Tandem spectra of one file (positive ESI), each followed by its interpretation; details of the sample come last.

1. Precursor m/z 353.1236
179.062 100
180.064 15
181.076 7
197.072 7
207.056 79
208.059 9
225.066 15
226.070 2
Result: Tentative formulas, best first: C18H17N4O4+ (score 0.09, explains 100%). It comes off at 2.6 min.

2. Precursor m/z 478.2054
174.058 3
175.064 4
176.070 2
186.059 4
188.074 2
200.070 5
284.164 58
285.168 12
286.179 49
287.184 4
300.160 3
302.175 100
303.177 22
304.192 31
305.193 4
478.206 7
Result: Tentative formulas, best first: C28H32NO4S+ (score 0.28, explains 96%). Mass differences fit C6H8O6 to 302.175. It comes off at 2.9 min.

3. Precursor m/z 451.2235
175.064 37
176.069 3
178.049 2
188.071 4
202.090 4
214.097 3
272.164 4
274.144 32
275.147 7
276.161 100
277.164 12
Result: Ion formula probably C26H31N2O5+. It comes off at 3.3 min.
Fragment ions: 276.161 C16H22NO3+ | 274.144 C16H20NO3+ | 272.164 C17H22NO2+

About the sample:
Listed for the study as a whole: Streptomyces cattleya RLe1, Streptomyces mobaraensis RLe3, Streptomyces albospinus RLe7, Streptomyces sp. RLe9
Instrument: micrOTOF-Q II
Preparation in this study: Cultures extracted with MeOH/ACN; LC-MS/MS on micrOTOF-Q II.
Treatment: co-culture with Pseudomonas aeruginosa PAO1
Material: culture extract
Extract: MeOH/ACN
Dataset: Endophytic actinobacteria L ericoides interacting with Pathogens Bs3610 and PAO1
MassIVE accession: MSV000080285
